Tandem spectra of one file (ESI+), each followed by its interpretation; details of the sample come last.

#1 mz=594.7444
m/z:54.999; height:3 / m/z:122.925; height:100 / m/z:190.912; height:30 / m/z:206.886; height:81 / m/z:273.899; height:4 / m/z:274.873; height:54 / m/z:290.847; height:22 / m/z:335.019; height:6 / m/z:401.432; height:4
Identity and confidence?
Reads as inorganic or metal-containing ion. RT = 108 s

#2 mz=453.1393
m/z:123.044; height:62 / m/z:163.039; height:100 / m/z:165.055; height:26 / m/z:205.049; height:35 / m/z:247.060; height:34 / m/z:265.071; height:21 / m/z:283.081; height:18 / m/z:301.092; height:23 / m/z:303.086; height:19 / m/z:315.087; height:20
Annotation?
[M+H]+ of C21H24O11; a weak lead is Catechin 6-C-glucoside, OCC1OC(c2c(O)cc3c(c2O)CC(O)C(c2ccc(O)c(O)c2)O3)C(O)C(O)C1O or something close to it. Class: Flavonoids. RT = 211 s.
Candidates for C21H24O11 [M+H]+, with the chance of each: Catechin 6-C-glucoside, OCC1OC(c2c(O)cc3c(c2O)CC(O)C(c2ccc(O)c(O)c2)O3)C(O)C(O)C1O 21% | epicatechin 8-C-beta-D-glucopyranoside, OCC1OC(c2c(O)cc(O)c3c2OC(c2ccc(O)c(O)c2)C(O)C3)C(O)C(O)C1O 5% | none of these 74%

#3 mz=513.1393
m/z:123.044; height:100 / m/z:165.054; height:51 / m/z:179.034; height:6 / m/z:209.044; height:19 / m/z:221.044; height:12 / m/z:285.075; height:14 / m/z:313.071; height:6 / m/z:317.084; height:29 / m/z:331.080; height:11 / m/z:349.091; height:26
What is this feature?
Likely formula C26H24O11 ([M+H]+, ion C26H25O11+). RT = 247 s

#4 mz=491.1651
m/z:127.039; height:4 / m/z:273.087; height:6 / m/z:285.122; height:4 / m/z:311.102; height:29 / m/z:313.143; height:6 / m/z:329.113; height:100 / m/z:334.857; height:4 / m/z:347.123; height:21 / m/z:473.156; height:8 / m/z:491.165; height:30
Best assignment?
Neutral losses: C6H10O5 to 329.113, C6H12O6 to 311.102. Ion formula probably C21H33KNaO9+. Another ion of the same compound would help confirm this. RT = 244 s

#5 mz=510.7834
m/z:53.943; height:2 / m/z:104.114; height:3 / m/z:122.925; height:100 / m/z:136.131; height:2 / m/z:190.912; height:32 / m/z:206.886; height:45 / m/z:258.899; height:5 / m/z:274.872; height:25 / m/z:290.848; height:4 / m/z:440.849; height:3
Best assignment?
Reads as inorganic or metal-containing ion. RT = 108 s

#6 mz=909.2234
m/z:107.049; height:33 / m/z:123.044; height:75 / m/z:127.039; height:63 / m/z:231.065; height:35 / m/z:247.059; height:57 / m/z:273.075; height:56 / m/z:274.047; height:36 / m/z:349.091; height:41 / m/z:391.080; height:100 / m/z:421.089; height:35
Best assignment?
Ion formula probably C42H46KO20+. Another ion of the same compound would help confirm this. RT = 245 s

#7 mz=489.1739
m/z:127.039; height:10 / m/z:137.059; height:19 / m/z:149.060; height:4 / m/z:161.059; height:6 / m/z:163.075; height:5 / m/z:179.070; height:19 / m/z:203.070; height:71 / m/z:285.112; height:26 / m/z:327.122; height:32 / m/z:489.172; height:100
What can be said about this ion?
Low-mass fragments fit 127.039 C6H7O3+. Ranked ion formulas (unconfirmed): C23H30NaO10+, score 0.10. RT = 240 s

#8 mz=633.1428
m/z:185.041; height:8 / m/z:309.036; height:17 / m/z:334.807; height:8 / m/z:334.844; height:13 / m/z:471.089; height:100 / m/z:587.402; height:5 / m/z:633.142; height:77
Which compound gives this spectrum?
Neutral losses: C6H10O5 to 471.089, C12H20O10 to 309.036. [M+Na]+ of C27H30O16; probably kaempferol 3,7-di-O-glucoside, O=c1c(OC2OC(CO)C(O)C(O)C2O)c(-c2ccc(O)cc2)oc2cc(OC3OC(CO)C(O)C(O)C3O)cc(O)c12 or a near isomer. Class: Flavonoids. RT = 220 s.
Candidates for C27H30O16 [M+Na]+, with the chance of each: kaempferol 3,7-di-O-glucoside, O=c1c(OC2OC(CO)C(O)C(O)C2O)c(-c2ccc(O)cc2)oc2cc(OC3OC(CO)C(O)C(O)C3O)cc(O)c12 16% | Cyanidin-3,5-di-O-glucoside, [O-]c1cc(-c2[o+]c3cc(O)cc(OC4OC(CO)C(O)C(O)C4O)c3cc2OC2OC(CO)C(O)C(O)C2O)ccc1O 10% | none of these 74%

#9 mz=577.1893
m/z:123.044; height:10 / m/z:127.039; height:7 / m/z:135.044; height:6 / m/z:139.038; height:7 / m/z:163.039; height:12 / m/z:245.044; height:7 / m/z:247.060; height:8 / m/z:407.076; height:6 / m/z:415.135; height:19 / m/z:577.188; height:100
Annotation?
Fragments: 247.060 C13H11O5+, 163.039 C9H7O3+, 123.044 C7H7O2+. Likely formula C26H34O13 ([M+Na]+, ion C26H34NaO13+). RT = 234 s

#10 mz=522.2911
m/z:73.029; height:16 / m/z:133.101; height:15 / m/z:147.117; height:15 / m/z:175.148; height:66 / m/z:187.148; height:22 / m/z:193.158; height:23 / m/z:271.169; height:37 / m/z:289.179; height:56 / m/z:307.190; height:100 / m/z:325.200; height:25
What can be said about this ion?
Main product ions: 325.200 C18H29O5+, 271.169 C18H23O2+, 193.158 C13H21O+, 187.148 C14H19+, 175.148 C13H19+, 73.029 C3H5O2+. Likely formula C24H40O11 ([M+NH4]+, ion C24H44NO11+). RT = 236 s

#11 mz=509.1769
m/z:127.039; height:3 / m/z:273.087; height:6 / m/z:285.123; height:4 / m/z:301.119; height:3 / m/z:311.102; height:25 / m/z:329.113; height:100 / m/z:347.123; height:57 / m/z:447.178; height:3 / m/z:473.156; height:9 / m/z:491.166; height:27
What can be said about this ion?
Neutral losses: H2O to 491.166, C6H10O5 to 347.123, C6H12O6 to 329.113. Ion formula probably C23H29N2O11+. RT = 244 s

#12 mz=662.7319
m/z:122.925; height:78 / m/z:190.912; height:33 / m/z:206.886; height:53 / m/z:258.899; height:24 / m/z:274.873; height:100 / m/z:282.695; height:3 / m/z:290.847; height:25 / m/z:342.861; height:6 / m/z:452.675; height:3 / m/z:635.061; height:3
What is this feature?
Reads as inorganic or metal-containing ion. RT = 108 s

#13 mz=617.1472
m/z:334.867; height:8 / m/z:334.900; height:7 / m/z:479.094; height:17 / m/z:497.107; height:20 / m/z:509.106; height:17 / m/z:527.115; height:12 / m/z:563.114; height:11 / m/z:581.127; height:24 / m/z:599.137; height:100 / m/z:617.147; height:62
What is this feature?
Neutral losses: H2O to 599.137, 2 H2O to 581.127, 3 H2O to 563.114. [M+Na]+ of C27H30O15, probably Vicenin 2, O=c1cc(-c2ccc(O)cc2)oc2c(C3OC(CO)C(O)C(O)C3O)c(O)c(C3OC(CO)C(O)C(O)C3O)c(O)c12. Class: Flavonoids. RT = 228 s.
Candidates for C27H30O15 [M+Na]+, with the chance of each: Vicenin 2, O=c1cc(-c2ccc(O)cc2)oc2c(C3OC(CO)C(O)C(O)C3O)c(O)c(C3OC(CO)C(O)C(O)C3O)c(O)c12 81% | O=c1c(-c2ccc(O)cc2)coc2c(C3OC(CO)C(O)C(O)C3O)c(O)c(C3OC(CO)C(O)C(O)C3O)c(O)c12 4% | none of these 15%

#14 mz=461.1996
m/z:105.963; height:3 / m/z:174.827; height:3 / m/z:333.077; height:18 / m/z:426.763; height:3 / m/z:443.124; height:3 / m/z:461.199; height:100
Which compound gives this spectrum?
Ion formula probably C19H34NaO11+. This scan alone may not settle the call. RT = 224 s

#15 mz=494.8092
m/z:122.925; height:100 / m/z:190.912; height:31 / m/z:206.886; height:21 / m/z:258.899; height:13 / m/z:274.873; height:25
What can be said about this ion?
Reads as inorganic or metal-containing ion. RT = 108 s

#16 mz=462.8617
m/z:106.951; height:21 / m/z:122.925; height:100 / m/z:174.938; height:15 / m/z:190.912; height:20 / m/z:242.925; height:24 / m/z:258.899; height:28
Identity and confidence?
Reads as inorganic or metal-containing ion. RT = 107 s

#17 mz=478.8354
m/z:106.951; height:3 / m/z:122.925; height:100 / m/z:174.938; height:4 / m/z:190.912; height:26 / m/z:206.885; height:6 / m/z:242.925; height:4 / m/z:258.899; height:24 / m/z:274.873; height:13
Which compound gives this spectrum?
Reads as inorganic or metal-containing ion. RT = 108 s

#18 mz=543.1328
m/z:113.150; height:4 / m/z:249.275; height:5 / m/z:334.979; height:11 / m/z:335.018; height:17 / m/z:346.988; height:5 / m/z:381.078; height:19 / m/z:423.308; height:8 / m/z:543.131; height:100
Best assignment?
Ion formula probably C21H28NaO15+. This scan alone may not settle the call. RT = 111 s

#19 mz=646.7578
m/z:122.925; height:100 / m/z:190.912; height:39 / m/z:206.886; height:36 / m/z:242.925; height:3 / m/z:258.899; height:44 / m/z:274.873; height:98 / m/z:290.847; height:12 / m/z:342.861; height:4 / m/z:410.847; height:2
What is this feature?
Reads as inorganic or metal-containing ion. RT = 108 s

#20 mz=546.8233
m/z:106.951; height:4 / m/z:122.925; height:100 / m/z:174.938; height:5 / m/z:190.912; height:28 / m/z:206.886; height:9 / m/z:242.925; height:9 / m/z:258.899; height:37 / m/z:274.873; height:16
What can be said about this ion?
Reads as inorganic or metal-containing ion. RT = 107 s

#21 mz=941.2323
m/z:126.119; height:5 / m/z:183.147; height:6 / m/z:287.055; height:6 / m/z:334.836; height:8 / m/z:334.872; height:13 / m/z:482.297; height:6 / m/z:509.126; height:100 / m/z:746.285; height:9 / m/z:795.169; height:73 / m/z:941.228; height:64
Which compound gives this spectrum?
Likely formula C42H46O23 ([M+Na]+, ion C42H46NaO23+). Class: Flavonoids. RT = 239 s.
Candidates for C42H46O23 [M+Na]+, with the chance of each: CC1OC(Oc2cc(O)c3c(=O)c(OC4OC(CO)C(O)C(O)C4OC4OC(COC(=O)C=Cc5ccc(O)c(O)c5)C(O)C(O)C4O)c(-c4ccc(O)cc4)oc3c2)C(O)C(O)C1O 8% | CC1OC(Oc2cc(O)c3c(=O)c(OC4OC(COC(=O)C=Cc5ccc(O)c(O)c5)C(O)C(O)C4OC4OC(C)C(O)C(O)C4O)c(-c4ccc(O)c(O)c4)oc3c2)C(O)C(O)C1O 4% | none of these 88%

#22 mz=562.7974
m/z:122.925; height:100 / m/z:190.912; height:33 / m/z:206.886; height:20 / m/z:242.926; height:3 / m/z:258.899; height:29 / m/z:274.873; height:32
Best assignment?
Reads as inorganic or metal-containing ion. RT = 107 s

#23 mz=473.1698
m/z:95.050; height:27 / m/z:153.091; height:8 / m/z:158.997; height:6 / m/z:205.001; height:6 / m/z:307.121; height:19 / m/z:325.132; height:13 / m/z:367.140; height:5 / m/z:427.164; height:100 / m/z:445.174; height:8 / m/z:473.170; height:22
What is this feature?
Neutral losses: CH2O2 to 427.164. Low-mass fragments fit 153.091 C9H13O2+, 95.050 C6H7O+. Ranked ion formulas (unconfirmed): C19H29N4O8S+, score 0.31. RT = 235 s

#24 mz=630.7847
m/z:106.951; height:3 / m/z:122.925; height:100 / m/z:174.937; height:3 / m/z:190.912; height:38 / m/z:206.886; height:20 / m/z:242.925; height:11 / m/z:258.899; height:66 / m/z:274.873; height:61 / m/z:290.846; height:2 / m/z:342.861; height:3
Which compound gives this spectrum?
Reads as inorganic or metal-containing ion. RT = 107 s

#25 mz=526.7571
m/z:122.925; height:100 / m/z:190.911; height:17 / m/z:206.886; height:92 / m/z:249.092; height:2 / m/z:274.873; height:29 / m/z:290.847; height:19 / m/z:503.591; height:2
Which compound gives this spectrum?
Reads as inorganic or metal-containing ion. RT = 108 s

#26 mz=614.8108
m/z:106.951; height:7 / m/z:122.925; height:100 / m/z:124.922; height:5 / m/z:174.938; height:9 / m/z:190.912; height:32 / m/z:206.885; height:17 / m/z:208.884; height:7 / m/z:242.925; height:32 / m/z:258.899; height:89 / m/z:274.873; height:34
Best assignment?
Reads as inorganic or metal-containing ion. RT = 107 s

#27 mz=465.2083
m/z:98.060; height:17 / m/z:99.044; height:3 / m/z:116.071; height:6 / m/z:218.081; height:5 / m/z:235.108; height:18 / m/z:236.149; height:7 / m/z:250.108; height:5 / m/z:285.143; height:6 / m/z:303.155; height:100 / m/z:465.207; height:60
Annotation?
Neutral losses: C6H10O5 to 303.155. Peaks explained: 303.155 C13H23N2O6+, 236.149 C10H22NO5+, 235.108 C12H15N2O3+, 98.060 C5H8NO+. [M+H]+ of C19H32N2O11; a weak lead is COC1=C(NC(CCC(N)=O)COC2OC(CO)C(O)C(O)C2O)CC(O)(CO)CC1=O or something close to it. RT = 112 s.
Candidates for C19H32N2O11 [M+H]+, with the chance of each: COC1=C(NC(CCC(N)=O)COC2OC(CO)C(O)C(O)C2O)CC(O)(CO)CC1=O 38% | COC1=C(NC(CCC(N)=O)COC2C(CO)OC(O)C(O)C2O)CC(O)(CO)CC1=O 18% | COC1=C(NC(CO)CCC(N)=O)CC(CO)(OC2C(CO)OC(O)C(O)C2O)CC1=O 3% | none of these 41%

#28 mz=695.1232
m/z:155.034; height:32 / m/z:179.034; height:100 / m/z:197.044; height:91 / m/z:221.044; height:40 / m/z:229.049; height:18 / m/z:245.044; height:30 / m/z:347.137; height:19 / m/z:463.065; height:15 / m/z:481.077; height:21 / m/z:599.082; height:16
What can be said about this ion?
Low-mass fragments fit 155.034 C7H7O4+. RT = 239 s

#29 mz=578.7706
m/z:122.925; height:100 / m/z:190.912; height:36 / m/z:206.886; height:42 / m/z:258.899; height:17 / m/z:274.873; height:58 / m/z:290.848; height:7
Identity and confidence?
Reads as inorganic or metal-containing ion. RT = 108 s

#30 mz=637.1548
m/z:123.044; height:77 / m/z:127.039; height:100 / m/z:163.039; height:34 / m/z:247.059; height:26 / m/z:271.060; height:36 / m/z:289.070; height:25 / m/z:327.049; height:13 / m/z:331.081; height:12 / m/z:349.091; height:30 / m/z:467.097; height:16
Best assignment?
[M+H]+ of C32H28O14, probably O=C(O)CC1c2c(O)cc(O)c(C3c4c(O)cc(O)cc4OC(c4ccc(O)c(O)c4)C3O)c2OC(c2ccc(O)c(O)c2)C1O. Class: Flavonoids. RT = 252 s.
Candidates for C32H28O14 [M+H]+, with the chance of each: O=C(O)CC1c2c(O)cc(O)c(C3c4c(O)cc(O)cc4OC(c4ccc(O)c(O)c4)C3O)c2OC(c2ccc(O)c(O)c2)C1O 72% | none of these 28%

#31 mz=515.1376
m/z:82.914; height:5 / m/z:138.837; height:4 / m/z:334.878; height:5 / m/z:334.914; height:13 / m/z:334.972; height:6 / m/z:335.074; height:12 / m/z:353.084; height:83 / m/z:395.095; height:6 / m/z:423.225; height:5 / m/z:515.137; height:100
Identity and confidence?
Neutral losses: C6H10O5 to 353.084, C6H12O6 to 335.074. [M+Na]+ of C20H28O14; a weak lead is 6-O-Vanilloylsucrose, COc1cc(C(=O)OCC2OC(OC3(CO)OC(CO)C(O)C3O)C(O)C(O)C2O)ccc1O or something close to it. This scan alone may not settle the call. RT = 196 s.
Candidates for C20H28O14 [M+Na]+, with the chance of each: 6-O-Vanilloylsucrose, COc1cc(C(=O)OCC2OC(OC3(CO)OC(CO)C(O)C3O)C(O)C(O)C2O)ccc1O 53% | none of these 47%

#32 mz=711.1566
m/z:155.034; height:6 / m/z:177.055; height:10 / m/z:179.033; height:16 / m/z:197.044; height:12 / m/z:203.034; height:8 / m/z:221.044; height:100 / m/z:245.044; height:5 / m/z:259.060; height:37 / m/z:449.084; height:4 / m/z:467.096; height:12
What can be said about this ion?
Likely formula C34H30O17 ([M+H]+, ion C34H31O17+). This scan alone may not settle the call. RT = 116 s

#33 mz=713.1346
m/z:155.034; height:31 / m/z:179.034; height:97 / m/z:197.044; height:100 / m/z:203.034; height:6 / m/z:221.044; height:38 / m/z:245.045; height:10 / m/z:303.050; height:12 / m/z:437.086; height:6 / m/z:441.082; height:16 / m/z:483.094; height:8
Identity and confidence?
[M+H]+ of C33H28O18; a weak lead is O=C(OC1C(c2c(O)cc(O)c(C(=O)c3ccc(O)cc3)c2O)OC(CO)C(O)C1OC(=O)c1cc(O)c(O)c(O)c1)c1cc(O)c(O)c(O)c1 or something close to it. Class: Organooxygen compounds. This scan alone may not settle the call. RT = 250 s

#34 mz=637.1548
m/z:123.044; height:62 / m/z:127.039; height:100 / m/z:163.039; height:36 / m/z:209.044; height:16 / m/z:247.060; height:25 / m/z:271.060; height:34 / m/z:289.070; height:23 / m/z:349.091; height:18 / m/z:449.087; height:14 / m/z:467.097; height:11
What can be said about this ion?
Main product ions: 163.039 C9H7O3+, 127.039 C6H7O3+, 123.044 C7H7O2+. [M+H]+ of C32H28O14, probably O=C(O)CC1c2c(O)cc(O)c(C3c4c(O)cc(O)cc4OC(c4ccc(O)c(O)c4)C3O)c2OC(c2ccc(O)c(O)c2)C1O. Class: Flavonoids. RT = 216 s.
Candidates for C32H28O14 [M+H]+, with the chance of each: O=C(O)CC1c2c(O)cc(O)c(C3c4c(O)cc(O)cc4OC(c4ccc(O)c(O)c4)C3O)c2OC(c2ccc(O)c(O)c2)C1O 73% | none of these 27%

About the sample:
Organism or sample type: Dryopteris
Mass spectrometer: Orbitrap Fusion
Study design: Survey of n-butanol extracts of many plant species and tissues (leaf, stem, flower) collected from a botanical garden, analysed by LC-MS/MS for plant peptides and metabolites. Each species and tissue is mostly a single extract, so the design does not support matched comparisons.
Setting: botanical garden, adult live plants
Material: leaf
Study: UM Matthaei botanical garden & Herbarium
Keywords: Plant peptides
Repository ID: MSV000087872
